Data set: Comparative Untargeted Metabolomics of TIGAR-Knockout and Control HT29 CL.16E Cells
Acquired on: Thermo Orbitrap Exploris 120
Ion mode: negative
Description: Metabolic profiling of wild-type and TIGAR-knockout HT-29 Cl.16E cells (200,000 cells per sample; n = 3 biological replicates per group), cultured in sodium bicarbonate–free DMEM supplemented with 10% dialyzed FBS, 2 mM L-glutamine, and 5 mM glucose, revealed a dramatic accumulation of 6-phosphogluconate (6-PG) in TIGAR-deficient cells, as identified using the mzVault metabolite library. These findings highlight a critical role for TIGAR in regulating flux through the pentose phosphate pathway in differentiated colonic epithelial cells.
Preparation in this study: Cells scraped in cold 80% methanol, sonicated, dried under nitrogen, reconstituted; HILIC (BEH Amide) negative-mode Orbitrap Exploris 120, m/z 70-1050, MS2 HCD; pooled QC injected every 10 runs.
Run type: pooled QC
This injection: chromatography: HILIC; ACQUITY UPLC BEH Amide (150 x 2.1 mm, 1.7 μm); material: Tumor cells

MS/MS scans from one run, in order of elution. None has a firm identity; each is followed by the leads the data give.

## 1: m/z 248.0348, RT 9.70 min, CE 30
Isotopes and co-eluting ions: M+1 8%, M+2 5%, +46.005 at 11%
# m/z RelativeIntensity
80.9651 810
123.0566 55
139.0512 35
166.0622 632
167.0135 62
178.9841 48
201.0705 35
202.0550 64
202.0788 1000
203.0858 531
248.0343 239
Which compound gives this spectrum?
Ion formula probably C7H10N3O5S-.

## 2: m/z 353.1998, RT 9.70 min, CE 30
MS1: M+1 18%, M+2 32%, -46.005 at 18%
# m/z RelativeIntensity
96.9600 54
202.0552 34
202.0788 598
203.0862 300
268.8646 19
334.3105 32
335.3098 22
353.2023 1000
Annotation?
Reads as copper adduct ion (CuC16H36NO3-). Confidence 0.57.

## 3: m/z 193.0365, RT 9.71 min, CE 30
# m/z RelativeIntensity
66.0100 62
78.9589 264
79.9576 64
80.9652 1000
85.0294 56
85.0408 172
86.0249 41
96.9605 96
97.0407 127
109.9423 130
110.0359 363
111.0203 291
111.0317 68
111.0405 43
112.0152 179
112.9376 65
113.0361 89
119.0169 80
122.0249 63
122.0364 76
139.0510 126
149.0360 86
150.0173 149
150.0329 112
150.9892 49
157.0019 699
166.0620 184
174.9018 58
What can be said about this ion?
Low-mass fragments fit 111.0203 C4H3N2O2-, 110.0359 C4H4N3O-, 97.0407 C4H5N2O-, 85.0408 C3H5N2O-, 85.0294 C4H5O2-. No formula scored well. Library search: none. The spectrum may be mixed.

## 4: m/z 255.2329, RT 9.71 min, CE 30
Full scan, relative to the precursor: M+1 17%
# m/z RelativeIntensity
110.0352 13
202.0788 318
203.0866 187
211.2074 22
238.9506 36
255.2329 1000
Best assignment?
Ion C16H31O2-, likely [M-H]- of C16H32O2; structure open.

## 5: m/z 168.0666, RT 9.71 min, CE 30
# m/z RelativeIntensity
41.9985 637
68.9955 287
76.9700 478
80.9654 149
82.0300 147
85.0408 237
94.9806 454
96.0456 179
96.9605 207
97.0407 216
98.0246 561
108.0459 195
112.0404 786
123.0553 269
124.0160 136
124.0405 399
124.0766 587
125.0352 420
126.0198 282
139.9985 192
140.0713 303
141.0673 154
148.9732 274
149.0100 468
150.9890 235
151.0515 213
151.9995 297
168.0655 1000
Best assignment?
Ion formula probably C8H10NO3-. The spectrum may be mixed.

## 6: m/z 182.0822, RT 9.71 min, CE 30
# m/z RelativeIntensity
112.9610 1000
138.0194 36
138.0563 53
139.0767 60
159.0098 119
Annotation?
Ion formula probably C9H12NO3-. This ion alone may not settle the call. Much of the strong signal is not assigned to this ion. The spectrum may be mixed.

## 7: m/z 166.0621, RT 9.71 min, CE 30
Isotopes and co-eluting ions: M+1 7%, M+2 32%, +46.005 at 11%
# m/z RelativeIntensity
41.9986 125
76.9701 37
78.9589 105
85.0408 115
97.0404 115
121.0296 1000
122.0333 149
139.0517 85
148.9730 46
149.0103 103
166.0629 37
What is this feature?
The ion is C7H8N3O2-.

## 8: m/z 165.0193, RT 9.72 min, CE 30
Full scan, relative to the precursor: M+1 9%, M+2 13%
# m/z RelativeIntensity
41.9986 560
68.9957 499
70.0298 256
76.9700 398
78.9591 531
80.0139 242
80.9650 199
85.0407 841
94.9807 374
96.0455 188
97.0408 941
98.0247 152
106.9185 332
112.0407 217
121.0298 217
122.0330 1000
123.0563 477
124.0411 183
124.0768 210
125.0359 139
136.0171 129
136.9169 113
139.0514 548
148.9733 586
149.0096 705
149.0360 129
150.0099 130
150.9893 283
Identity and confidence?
Ion C8H5O4-, likely [M-H]- of C8H6O4; structure open. Much of the strong signal is not assigned to this ion.

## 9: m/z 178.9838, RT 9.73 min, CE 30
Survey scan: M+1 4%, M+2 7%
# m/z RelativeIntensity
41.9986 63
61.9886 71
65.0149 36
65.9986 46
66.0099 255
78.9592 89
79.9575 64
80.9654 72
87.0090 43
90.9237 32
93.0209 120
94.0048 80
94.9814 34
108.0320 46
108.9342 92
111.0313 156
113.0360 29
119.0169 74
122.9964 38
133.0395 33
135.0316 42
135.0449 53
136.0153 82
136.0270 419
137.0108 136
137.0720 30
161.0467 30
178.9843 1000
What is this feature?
No formula scored well. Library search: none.

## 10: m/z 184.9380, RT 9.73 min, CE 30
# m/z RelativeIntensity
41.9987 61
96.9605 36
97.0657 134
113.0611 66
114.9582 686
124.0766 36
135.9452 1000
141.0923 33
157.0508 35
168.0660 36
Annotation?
No formula scored well. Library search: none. The spectrum may be mixed.

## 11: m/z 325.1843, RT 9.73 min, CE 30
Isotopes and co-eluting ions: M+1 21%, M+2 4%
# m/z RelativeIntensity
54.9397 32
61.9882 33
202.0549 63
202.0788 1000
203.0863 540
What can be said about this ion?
Candidate ion formulas, none certain: C19H22FN4-, score 0.88. Top candidate: [M-H]- of C19H23FN4. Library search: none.

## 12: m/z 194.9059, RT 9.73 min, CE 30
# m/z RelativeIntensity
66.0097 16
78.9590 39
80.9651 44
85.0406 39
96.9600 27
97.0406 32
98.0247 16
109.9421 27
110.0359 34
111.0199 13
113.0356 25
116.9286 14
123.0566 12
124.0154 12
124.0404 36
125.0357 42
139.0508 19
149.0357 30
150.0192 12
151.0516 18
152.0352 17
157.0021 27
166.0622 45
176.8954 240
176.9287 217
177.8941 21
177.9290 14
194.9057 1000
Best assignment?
Reads as inorganic or metal-containing ion. Confidence 0.80.

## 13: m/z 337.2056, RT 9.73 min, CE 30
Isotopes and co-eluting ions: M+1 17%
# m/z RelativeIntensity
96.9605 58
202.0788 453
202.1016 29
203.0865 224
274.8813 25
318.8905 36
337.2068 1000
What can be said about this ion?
Reads as calcium adduct ion (CaC18H33O3-). Confidence 0.63.

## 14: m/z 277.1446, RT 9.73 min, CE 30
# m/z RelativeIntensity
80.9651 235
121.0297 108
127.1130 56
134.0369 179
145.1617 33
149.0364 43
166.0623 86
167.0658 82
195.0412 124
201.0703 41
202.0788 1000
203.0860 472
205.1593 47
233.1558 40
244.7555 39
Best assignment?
The ion is C16H21O4-. The spectrum may be mixed.

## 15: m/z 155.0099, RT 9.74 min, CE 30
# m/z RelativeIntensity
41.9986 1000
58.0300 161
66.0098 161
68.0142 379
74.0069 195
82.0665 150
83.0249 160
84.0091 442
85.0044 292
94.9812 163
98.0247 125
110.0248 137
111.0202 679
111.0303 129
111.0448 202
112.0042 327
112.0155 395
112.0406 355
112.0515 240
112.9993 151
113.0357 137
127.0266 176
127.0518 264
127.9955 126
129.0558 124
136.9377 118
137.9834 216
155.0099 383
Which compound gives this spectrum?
Neutral losses: HNCO to 112.0042, CO2 to 111.0202. Low-mass fragments fit 112.0042 C4H2NO3-, 111.0202 C4H3N2O2-, 84.0091 C3H2NO2-, 83.0249 C3H3N2O-, 68.0142 C3H2NO-. No formula scored well. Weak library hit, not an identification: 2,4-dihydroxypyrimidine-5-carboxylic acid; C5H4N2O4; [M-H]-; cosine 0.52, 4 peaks. The spectrum may be mixed.
